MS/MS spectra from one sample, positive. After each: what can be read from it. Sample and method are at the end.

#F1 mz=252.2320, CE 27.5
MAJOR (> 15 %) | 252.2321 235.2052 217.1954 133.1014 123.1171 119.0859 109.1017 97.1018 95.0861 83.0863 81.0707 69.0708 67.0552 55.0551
A weak lead: FA 16:2 amide, C16H29NO, [M+H]+.
Annotated peaks: 252.2321 = C16H30NO+ precursor | 235.2052 = C16H27O+ (loss of NH3) | 217.1954 = C16H25+ (loss of H2O + NH3) | 133.1014 = C10H13+ (loss of C6H17NO) | 123.1171 = C9H15+ (loss of C7H15NO) | 119.0859 = C9H11+ (loss of C7H19NO) | 109.1017 = C8H13+ (loss of C8H17NO) | 97.1018 = C7H13+ (loss of C9H17NO) | 95.0861 = C7H11+ (loss of C9H19NO) | 83.0863 = C6H11+ (loss of C10H19NO) | 81.0707 = C6H9+ (loss of C10H21NO) | 69.0708 = C5H9+ (loss of C11H21NO) | 67.0552 = C5H7+ (loss of C11H23NO) | 55.0551 = C4H7+ (loss of C12H23NO)

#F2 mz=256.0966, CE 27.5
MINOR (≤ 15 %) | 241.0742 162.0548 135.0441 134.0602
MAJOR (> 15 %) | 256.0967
Likely formula C15H13NO3 ([M+H]+, ion C15H14NO3+).
Annotated peaks: 256.0967 = C15H14NO3+ precursor | 241.0742 = C14H11NO3+• | 162.0548 = C9H8NO2+ (loss of C6H6O) | 135.0441 = C8H7O2+ (loss of C7H7NO) | 134.0602 = C8H8NO+ (loss of C7H6O2)

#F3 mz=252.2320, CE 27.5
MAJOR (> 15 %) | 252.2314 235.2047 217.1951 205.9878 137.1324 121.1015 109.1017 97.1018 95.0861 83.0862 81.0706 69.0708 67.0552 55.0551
A weak lead: FA 16:2 amide, C16H29NO, [M+H]+.
Annotated peaks: 252.2314 = C16H30NO+ precursor | 217.1951 = C16H25+ (loss of H2O + NH3) | 137.1324 = C10H17+ (loss of C6H13NO) | 121.1015 = C9H13+ (loss of C7H17NO) | 109.1017 = C8H13+ (loss of C8H17NO) | 97.1018 = C7H13+ (loss of C9H17NO) | 95.0861 = C7H11+ (loss of C9H19NO) | 83.0862 = C6H11+ (loss of C10H19NO) | 81.0706 = C6H9+ (loss of C10H21NO) | 69.0708 = C5H9+ (loss of C11H21NO) | 67.0552 = C5H7+ (loss of C11H23NO) | 55.0551 = C4H7+ (loss of C12H23NO)

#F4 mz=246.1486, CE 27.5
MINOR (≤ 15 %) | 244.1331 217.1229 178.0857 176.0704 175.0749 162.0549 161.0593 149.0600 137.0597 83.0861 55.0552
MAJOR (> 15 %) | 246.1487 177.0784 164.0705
Likely formula C15H19NO2 ([M+H]+, ion C15H20NO2+).
Annotated peaks: 246.1487 = C15H20NO2+ precursor | 217.1229 = C14H17O2+ (loss of CH3N) | 178.0857 = C10H12NO2+ (loss of C5H8) | 177.0784 = C10H11NO2+• | 175.0749 = C11H11O2+ (loss of C4H9N) | 164.0705 = C9H10NO2+ (loss of C6H10) | 161.0593 = C10H9O2+ (loss of C5H11N) | 149.0600 = C9H9O2+ (loss of C6H11N) | 137.0597 = C8H9O2+ (loss of C7H11N) | 83.0861 = C6H11+ (loss of C9H9NO2) | 55.0552 = C4H7+ (loss of C11H13NO2)

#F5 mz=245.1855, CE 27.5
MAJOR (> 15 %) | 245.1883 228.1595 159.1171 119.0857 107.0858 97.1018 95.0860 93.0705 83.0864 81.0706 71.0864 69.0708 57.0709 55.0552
Mass differences fit NH3 to 228.1595. Fragments with one fitting formula: 97.1018 C7H13+, 95.0860 C7H11+, 81.0706 C6H9+.

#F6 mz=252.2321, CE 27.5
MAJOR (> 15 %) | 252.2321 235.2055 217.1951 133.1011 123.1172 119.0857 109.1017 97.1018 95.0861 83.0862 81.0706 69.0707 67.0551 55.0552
A weak lead: FA 16:2 amide, C16H29NO, [M+H]+.
Annotated peaks: 252.2321 = C16H30NO+ precursor | 235.2055 = C16H27O+ (loss of NH3) | 217.1951 = C16H25+ (loss of H2O + NH3) | 133.1011 = C10H13+ (loss of C6H17NO) | 123.1172 = C9H15+ (loss of C7H15NO) | 119.0857 = C9H11+ (loss of C7H19NO) | 109.1017 = C8H13+ (loss of C8H17NO) | 97.1018 = C7H13+ (loss of C9H17NO) | 95.0861 = C7H11+ (loss of C9H19NO) | 83.0862 = C6H11+ (loss of C10H19NO) | 81.0706 = C6H9+ (loss of C10H21NO) | 69.0707 = C5H9+ (loss of C11H21NO) | 67.0551 = C5H7+ (loss of C11H23NO) | 55.0552 = C4H7+ (loss of C12H23NO)

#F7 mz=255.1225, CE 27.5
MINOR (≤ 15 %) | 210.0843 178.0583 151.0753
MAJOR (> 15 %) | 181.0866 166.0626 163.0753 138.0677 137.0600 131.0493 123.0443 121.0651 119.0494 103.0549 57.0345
Likely formula C13H18O5 ([M+H]+, ion C13H19O5+).
Annotated peaks: 181.0866 = C10H13O3+ (loss of C3H6O2) | 166.0626 = C9H10O3+• | 163.0753 = C10H11O2+ (loss of C3H8O3) | 151.0753 = C9H11O2+ (loss of C4H8O3) | 138.0677 = C8H10O2+• | 137.0600 = C8H9O2+ (loss of C5H10O3) | 131.0493 = C9H7O+ (loss of C4H12O4) | 123.0443 = C7H7O2+ (loss of C6H12O3) | 121.0651 = C8H9O+ (loss of C5H10O4) | 119.0494 = C8H7O+ (loss of C5H12O4) | 103.0549 = C8H7+ (loss of C5H12O5) | 57.0345 = C3H5O+ (loss of C10H14O4)

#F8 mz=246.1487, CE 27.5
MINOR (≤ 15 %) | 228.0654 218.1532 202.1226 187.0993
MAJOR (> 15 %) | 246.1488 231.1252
Likely formula C15H19NO2 ([M+H]+, ion C15H20NO2+).
Annotated peaks: 246.1488 = C15H20NO2+ precursor | 231.1252 = C14H17NO2+• | 218.1532 = C14H20NO+ (loss of CO) | 202.1226 = C13H16NO+ (loss of C2H4O) | 187.0993 = C12H13NO+•
Ranked candidates for C15H19NO2 [M+H]+: COc1cc2c(cc1OC)CC1(CCCC1)N=C2: 10% | something else: 90%

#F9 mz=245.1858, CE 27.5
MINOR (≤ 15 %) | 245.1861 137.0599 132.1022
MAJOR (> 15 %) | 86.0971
Likely formula C12H24N2O3 ([M+H]+, ion C12H25N2O3+). Likely class: Carboxylic acids and derivatives.
Annotated peaks: 245.1861 = C12H25N2O3+ precursor | 86.0971 = C5H12N+ (loss of C7H13NO3)
Ranked candidates for C12H24N2O3 [M+H]+: Leucylleucine, CC(C)CC(N)C(=O)NC(CC(C)C)C(=O)O: 37% | H-Leu-Ile-OH, CCC(C)C(NC(=O)C(N)CC(C)C)C(=O)O: 8% | H-Ile-Leu-OH, CCC(C)C(N)C(=O)NC(CC(C)C)C(=O)O: 5% | something else: 50%

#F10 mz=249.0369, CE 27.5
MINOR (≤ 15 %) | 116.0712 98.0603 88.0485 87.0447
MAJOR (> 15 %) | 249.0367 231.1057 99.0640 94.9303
Fragments with one fitting formula: 98.0603 C5H8NO+, 87.0447 C4H7O2+.

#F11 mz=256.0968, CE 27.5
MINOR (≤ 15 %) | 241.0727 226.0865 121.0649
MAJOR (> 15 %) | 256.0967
Likely formula C15H13NO3 ([M+H]+, ion C15H14NO3+).
Annotated peaks: 256.0967 = C15H14NO3+ precursor | 241.0727 = C14H11NO3+• | 226.0865 = C14H12NO2+ (loss of CH2O) | 121.0649 = C8H9O+ (loss of C7H5NO2)
Ranked candidates for C15H13NO3 [M+H]+: 1,3-dihydroxy-6,10-dimethylacridin-9-one, Cc1ccc2c(=O)c3c(O)cc(O)cc3n(C)c2c1: 15% | 1,3-dihydroxy-7,10-dimethylacridin-9-one, Cc1ccc2c(c1)c(=O)c1c(O)cc(O)cc1n2C: 4% | 5-methyl-6H-[1,3]dioxolo[4,5-j]phenanthridin-2-ol, CN1Cc2cc3c(cc2-c2cc(O)ccc21)OCO3: 4% | something else: 77%

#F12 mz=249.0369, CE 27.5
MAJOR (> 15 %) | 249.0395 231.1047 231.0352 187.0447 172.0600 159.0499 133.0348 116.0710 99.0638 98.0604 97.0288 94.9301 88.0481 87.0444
Fragments with one fitting formula: 116.0710 C5H10NO2+, 98.0604 C5H8NO+, 97.0288 C5H5O2+, 87.0444 C4H7O2+.

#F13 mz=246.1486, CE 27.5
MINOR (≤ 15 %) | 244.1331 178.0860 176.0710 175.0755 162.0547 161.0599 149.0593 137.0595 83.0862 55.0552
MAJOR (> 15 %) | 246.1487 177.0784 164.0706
Likely formula C15H19NO2 ([M+H]+, ion C15H20NO2+).
Annotated peaks: 246.1487 = C15H20NO2+ precursor | 178.0860 = C10H12NO2+ (loss of C5H8) | 177.0784 = C10H11NO2+• | 175.0755 = C11H11O2+ (loss of C4H9N) | 164.0706 = C9H10NO2+ (loss of C6H10) | 161.0599 = C10H9O2+ (loss of C5H11N) | 137.0595 = C8H9O2+ (loss of C7H11N) | 55.0552 = C4H7+ (loss of C11H13NO2)

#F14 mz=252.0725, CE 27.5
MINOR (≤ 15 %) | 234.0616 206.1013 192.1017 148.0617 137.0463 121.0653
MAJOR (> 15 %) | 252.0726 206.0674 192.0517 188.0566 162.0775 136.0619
Likely 2-(9H-purin-6-ylamino)butanedioic acid, O=C(O)CC(Nc1ncnc2[nH]cnc12)C(=O)O (C9H9N5O4, [M+H]+). Likely class: Carboxylic acids and derivatives.
Annotated peaks: 252.0726 = C9H10N5O4+ precursor | 234.0616 = C9H8N5O3+ (loss of H2O) | 206.0674 = C8H8N5O2+ (loss of CH2O2) | 192.0517 = C7H6N5O2+ (loss of C2H4O2) | 188.0566 = C8H6N5O+ (loss of CH2O2 + H2O) | 162.0775 = C7H8N5+ (loss of C2H2O4) | 148.0617 = C6H6N5+ (loss of C3H4O4) | 136.0619 = C5H6N5+ protonated adenine
Ranked candidates for C9H9N5O4 [M+H]+: 2-(9H-purin-6-ylamino)butanedioic acid, O=C(O)CC(Nc1ncnc2[nH]cnc12)C(=O)O: 71% | something else: 29%

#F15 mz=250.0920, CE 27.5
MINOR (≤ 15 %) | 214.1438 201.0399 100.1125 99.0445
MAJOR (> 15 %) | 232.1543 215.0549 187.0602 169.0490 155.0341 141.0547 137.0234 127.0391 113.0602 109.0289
Likely formula C9H12O7 ([M+NH4]+, ion C9H16NO7+).
Annotated peaks: 215.0549 = C9H11O6+ (loss of H2O + NH3) | 201.0399 = C8H9O6+ (loss of CH7NO) | 187.0602 = C8H11O5+ (loss of CH5NO2) | 169.0490 = C8H9O4+ (loss of CH7NO3) | 155.0341 = C7H7O4+ (loss of C2H9NO3) | 141.0547 = C7H9O3+ (loss of C2H7NO4) | 137.0234 = C7H5O3+ (loss of C2H11NO4) | 127.0391 = C6H7O3+ (loss of C3H9NO4) | 113.0602 = C6H9O2+ (loss of C3H7NO5) | 109.0289 = C6H5O2+ (loss of C3H11NO5) | 99.0445 = C5H7O2+ (loss of C4H9NO5)

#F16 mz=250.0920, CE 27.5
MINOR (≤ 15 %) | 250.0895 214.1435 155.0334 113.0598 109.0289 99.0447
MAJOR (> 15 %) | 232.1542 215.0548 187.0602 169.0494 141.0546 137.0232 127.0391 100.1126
Likely formula C9H12O7 ([M+NH4]+, ion C9H16NO7+).
Annotated peaks: 250.0895 = C9H16NO7+ precursor | 215.0548 = C9H11O6+ (loss of H2O + NH3) | 187.0602 = C8H11O5+ (loss of CH5NO2) | 169.0494 = C8H9O4+ (loss of CH7NO3) | 155.0334 = C7H7O4+ (loss of C2H9NO3) | 141.0546 = C7H9O3+ (loss of C2H7NO4) | 137.0232 = C7H5O3+ (loss of C2H11NO4) | 127.0391 = C6H7O3+ (loss of C3H9NO4) | 113.0598 = C6H9O2+ (loss of C3H7NO5) | 109.0289 = C6H5O2+ (loss of C3H11NO5) | 99.0447 = C5H7O2+ (loss of C4H9NO5)

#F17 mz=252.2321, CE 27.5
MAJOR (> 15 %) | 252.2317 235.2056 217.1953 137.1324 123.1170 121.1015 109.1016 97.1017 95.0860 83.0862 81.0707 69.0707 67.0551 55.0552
A weak lead: FA 16:2 amide, C16H29NO, [M+H]+.
Annotated peaks: 252.2317 = C16H30NO+ precursor | 235.2056 = C16H27O+ (loss of NH3) | 217.1953 = C16H25+ (loss of H2O + NH3) | 137.1324 = C10H17+ (loss of C6H13NO) | 123.1170 = C9H15+ (loss of C7H15NO) | 121.1015 = C9H13+ (loss of C7H17NO) | 109.1016 = C8H13+ (loss of C8H17NO) | 97.1017 = C7H13+ (loss of C9H17NO) | 95.0860 = C7H11+ (loss of C9H19NO) | 83.0862 = C6H11+ (loss of C10H19NO) | 81.0707 = C6H9+ (loss of C10H21NO) | 69.0707 = C5H9+ (loss of C11H21NO) | 67.0551 = C5H7+ (loss of C11H23NO) | 55.0552 = C4H7+ (loss of C12H23NO)

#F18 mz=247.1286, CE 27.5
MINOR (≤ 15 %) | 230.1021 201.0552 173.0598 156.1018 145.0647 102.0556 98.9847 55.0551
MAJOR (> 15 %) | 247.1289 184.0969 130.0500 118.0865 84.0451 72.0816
Likely gamma-glutamylvaline, CC(C)C(NC(=O)CCC(N)C(=O)O)C(=O)O (C10H18N2O5, [M+H]+). Likely class: Carboxylic acids and derivatives.
Annotated peaks: 247.1289 = C10H19N2O5+ precursor | 230.1021 = C10H16NO5+ (loss of NH3) | 184.0969 = C9H14NO3+ (loss of CH5NO2) | 156.1018 = C8H14NO2+ (loss of C2H5NO3) | 130.0500 = C5H8NO3+ (loss of C5H11NO2) | 118.0865 = C5H12NO2+ (loss of C5H7NO3) | 84.0451 = C4H6NO+ (loss of C6H13NO4) | 72.0816 = C4H10N+ valine immonium | 55.0551 = C4H7+ (loss of C6H12N2O5)
Ranked candidates for C10H18N2O5 [M+H]+: gamma-glutamylvaline, CC(C)C(NC(=O)CCC(N)C(=O)O)C(=O)O: 71% | 2-amino-5-[[(1S)-1-carboxybutyl]amino]-5-oxopentanoic acid, CCCC(NC(=O)CCC(N)C(=O)O)C(=O)O: 4% | something else: 25%

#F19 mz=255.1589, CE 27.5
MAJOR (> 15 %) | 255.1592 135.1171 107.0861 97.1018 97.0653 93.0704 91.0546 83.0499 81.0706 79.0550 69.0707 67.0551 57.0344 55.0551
Likely formula C14H22O4 ([M+H]+, ion C14H23O4+).
Annotated peaks: 255.1592 = C14H23O4+ precursor | 135.1171 = C10H15+ (loss of C4H8O4) | 107.0861 = C8H11+ (loss of C6H12O4) | 97.1018 = C7H13+ (loss of C7H10O4) | 97.0653 = C6H9O+ (loss of C8H14O3) | 93.0704 = C7H9+ (loss of C7H14O4) | 91.0546 = C7H7+ (loss of C7H16O4) | 83.0499 = C5H7O+ (loss of C9H16O3) | 81.0706 = C6H9+ (loss of C8H14O4) | 79.0550 = C6H7+ (loss of C8H16O4) | 69.0707 = C5H9+ (loss of C9H14O4) | 67.0551 = C5H7+ (loss of C9H16O4) | 57.0344 = C3H5O+ (loss of C11H18O3) | 55.0551 = C4H7+

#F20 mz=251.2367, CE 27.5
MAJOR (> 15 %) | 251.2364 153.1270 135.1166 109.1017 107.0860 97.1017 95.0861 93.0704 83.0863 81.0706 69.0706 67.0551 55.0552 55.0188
Likely formula C17H30O ([M+H]+, ion C17H31O+). Likely class: Organooxygen compounds.
Annotated peaks: 251.2364 = C17H31O+ precursor | 153.1270 = C10H17O+ (loss of C7H14) | 135.1166 = C10H15+ (loss of C7H16O) | 109.1017 = C8H13+ (loss of C9H18O) | 107.0860 = C8H11+ (loss of C9H20O) | 97.1017 = C7H13+ (loss of C10H18O) | 95.0861 = C7H11+ (loss of C10H20O) | 93.0704 = C7H9+ (loss of C10H22O) | 83.0863 = C6H11+ (loss of C11H20O) | 81.0706 = C6H9+ (loss of C11H22O) | 69.0706 = C5H9+ (loss of C12H22O) | 67.0551 = C5H7+ (loss of C12H24O) | 55.0552 = C4H7+ (loss of C13H24O) | 55.0188 = C3H3O+ (loss of C14H28)
Ranked candidates for C17H30O [M+H]+: CCCCCCCCC(=O)C=CC1CCCCC1 (in silico): 11% | something else: 89%

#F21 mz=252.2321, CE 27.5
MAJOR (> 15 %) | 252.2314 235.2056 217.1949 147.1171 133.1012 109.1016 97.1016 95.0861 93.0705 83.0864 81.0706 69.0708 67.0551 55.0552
A weak lead: FA 16:2 amide, C16H29NO, [M+H]+.
Annotated peaks: 252.2314 = C16H30NO+ precursor | 235.2056 = C16H27O+ (loss of NH3) | 217.1949 = C16H25+ (loss of H2O + NH3) | 133.1012 = C10H13+ (loss of C6H17NO) | 109.1016 = C8H13+ (loss of C8H17NO) | 97.1016 = C7H13+ (loss of C9H17NO) | 95.0861 = C7H11+ (loss of C9H19NO) | 93.0705 = C7H9+ (loss of C9H21NO) | 83.0864 = C6H11+ (loss of C10H19NO) | 81.0706 = C6H9+ (loss of C10H21NO) | 69.0708 = C5H9+ (loss of C11H21NO) | 67.0551 = C5H7+ (loss of C11H23NO) | 55.0552 = C4H7+ (loss of C12H23NO)

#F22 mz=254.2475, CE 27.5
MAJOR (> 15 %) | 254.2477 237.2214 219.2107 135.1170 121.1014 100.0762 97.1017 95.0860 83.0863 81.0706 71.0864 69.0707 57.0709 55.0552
Likely formula C16H31NO ([M+H]+, ion C16H32NO+).
Annotated peaks: 254.2477 = C16H32NO+ precursor | 237.2214 = C16H29O+ (loss of NH3) | 219.2107 = C16H27+ (loss of H2O + NH3) | 135.1170 = C10H15+ (loss of C6H17NO) | 121.1014 = C9H13+ (loss of C7H19NO) | 100.0762 = C5H10NO+ (loss of C11H22) | 97.1017 = C7H13+ (loss of C9H19NO) | 95.0860 = C7H11+ (loss of C9H21NO) | 83.0863 = C6H11+ (loss of C10H21NO) | 81.0706 = C6H9+ (loss of C10H23NO) | 71.0864 = C5H11+ (loss of C11H21NO) | 69.0707 = C5H9+ (loss of C11H23NO) | 57.0709 = C4H9+ (loss of C12H23NO) | 55.0552 = C4H7+ (loss of C12H25NO)

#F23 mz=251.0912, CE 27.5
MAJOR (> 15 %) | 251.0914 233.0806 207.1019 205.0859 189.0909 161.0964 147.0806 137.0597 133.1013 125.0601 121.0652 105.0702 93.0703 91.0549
Likely Citrinin, CC1=C2C(=COC(C)C2C)C(=O)C(C(=O)O)=C1O (C13H14O5, [M+H]+).
Annotated peaks: 251.0914 = C13H15O5+ precursor | 233.0806 = C13H13O4+ (loss of H2O) | 207.1019 = C12H15O3+ (loss of CO2) | 205.0859 = C12H13O3+ (loss of CH2O2) | 189.0909 = C12H13O2+ (loss of CH2O3) | 161.0964 = C11H13O+ (loss of C2H2O4) | 147.0806 = C10H11O+ (loss of C3H4O4) | 137.0597 = C8H9O2+ (loss of C5H6O3) | 133.1013 = C10H13+ (loss of C3H2O5) | 125.0601 = C7H9O2+ (loss of C6H6O3) | 121.0652 = C8H9O+ (loss of C5H6O4) | 105.0702 = C8H9+ (loss of C5H6O5) | 93.0703 = C7H9+ (loss of C6H6O5) | 91.0549 = C7H7+ (loss of C6H8O5)
Ranked candidates for C13H14O5 [M+H]+: Citrinin, CC1=C2C(=COC(C)C2C)C(=O)C(C(=O)O)=C1O: 77% | Oxaspirodion, CC=CC1C=CC(=O)C(O)C12C(=O)OC(C)C2=O: 5% | something else: 18%

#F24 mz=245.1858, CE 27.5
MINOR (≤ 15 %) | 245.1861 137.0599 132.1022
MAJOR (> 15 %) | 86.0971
Likely formula C12H24N2O3 ([M+H]+, ion C12H25N2O3+). Likely class: Carboxylic acids and derivatives.
Annotated peaks: 245.1861 = C12H25N2O3+ precursor | 86.0971 = C5H12N+ (loss of C7H13NO3)
Ranked candidates for C12H24N2O3 [M+H]+: Leucylleucine, CC(C)CC(N)C(=O)NC(CC(C)C)C(=O)O: 37% | H-Leu-Ile-OH, CCC(C)C(NC(=O)C(N)CC(C)C)C(=O)O: 8% | H-Ile-Leu-OH, CCC(C)C(N)C(=O)NC(CC(C)C)C(=O)O: 5% | something else: 50%

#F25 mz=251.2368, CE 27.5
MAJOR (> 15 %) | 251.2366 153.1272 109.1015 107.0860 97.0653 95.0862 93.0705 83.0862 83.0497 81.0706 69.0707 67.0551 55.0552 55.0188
Likely formula C17H30O ([M+H]+, ion C17H31O+). Likely class: Organooxygen compounds.
Annotated peaks: 251.2366 = C17H31O+ precursor | 153.1272 = C10H17O+ (loss of C7H14) | 109.1015 = C8H13+ (loss of C9H18O) | 107.0860 = C8H11+ (loss of C9H20O) | 97.0653 = C6H9O+ (loss of C11H22) | 95.0862 = C7H11+ (loss of C10H20O) | 93.0705 = C7H9+ (loss of C10H22O) | 83.0862 = C6H11+ (loss of C11H20O) | 83.0497 = C5H7O+ (loss of C12H24) | 81.0706 = C6H9+ (loss of C11H22O) | 69.0707 = C5H9+ (loss of C12H22O) | 67.0551 = C5H7+ (loss of C12H24O) | 55.0552 = C4H7+ (loss of C13H24O) | 55.0188 = C3H3O+ (loss of C14H28)
Ranked candidates for C17H30O [M+H]+: CCCCCCCCC(=O)C=CC1CCCCC1 (in silico): 11% | something else: 89%

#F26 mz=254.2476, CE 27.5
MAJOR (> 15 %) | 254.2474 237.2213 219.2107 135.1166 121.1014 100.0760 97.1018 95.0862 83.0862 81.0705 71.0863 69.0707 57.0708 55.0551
Likely formula C16H31NO ([M+H]+, ion C16H32NO+).
Annotated peaks: 254.2474 = C16H32NO+ precursor | 237.2213 = C16H29O+ (loss of NH3) | 219.2107 = C16H27+ (loss of H2O + NH3) | 135.1166 = C10H15+ (loss of C6H17NO) | 121.1014 = C9H13+ (loss of C7H19NO) | 100.0760 = C5H10NO+ (loss of C11H22) | 97.1018 = C7H13+ (loss of C9H19NO) | 95.0862 = C7H11+ (loss of C9H21NO) | 83.0862 = C6H11+ (loss of C10H21NO) | 81.0705 = C6H9+ (loss of C10H23NO) | 71.0863 = C5H11+ (loss of C11H21NO) | 69.0707 = C5H9+ (loss of C11H23NO) | 57.0708 = C4H9+ (loss of C12H23NO) | 55.0551 = C4H7+ (loss of C12H25NO)

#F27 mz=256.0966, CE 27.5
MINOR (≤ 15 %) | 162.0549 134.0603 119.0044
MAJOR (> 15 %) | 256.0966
Ion formula probably C15H14NO3+.
Annotated peaks: 256.0966 = C15H14NO3+ precursor | 162.0549 = C9H8NO2+ (loss of C6H6O) | 134.0603 = C8H8NO+ (loss of C7H6O2)

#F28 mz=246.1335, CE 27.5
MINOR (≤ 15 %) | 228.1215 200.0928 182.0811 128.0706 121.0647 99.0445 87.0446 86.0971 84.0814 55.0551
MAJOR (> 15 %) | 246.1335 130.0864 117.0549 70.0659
Likely formula C11H19NO5 ([M+H]+, ion C11H20NO5+).
Annotated peaks: 246.1335 = C11H20NO5+ precursor | 130.0864 = C6H12NO2+ (loss of C5H8O3) | 128.0706 = C6H10NO2+ (loss of C5H10O3) | 117.0549 = C5H9O3+ (loss of C6H11NO2) | 70.0659 = C4H8N+ (loss of C7H12O5) | 55.0551 = C4H7+ (loss of C7H13NO5)

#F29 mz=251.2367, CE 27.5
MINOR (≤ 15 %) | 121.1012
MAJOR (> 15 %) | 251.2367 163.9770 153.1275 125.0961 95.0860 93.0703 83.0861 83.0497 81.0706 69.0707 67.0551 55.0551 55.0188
Fragments with one fitting formula: 153.1275 C10H17O+, 125.0961 C8H13O+, 121.1012 C9H13+, 95.0860 C7H11+, 93.0703 C7H9+, 83.0861 C6H11+, 83.0497 C5H7O+, 81.0706 C6H9+.

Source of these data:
Organism listed for the study: Coptis chinensis
Instrument: Q Exactive
Title: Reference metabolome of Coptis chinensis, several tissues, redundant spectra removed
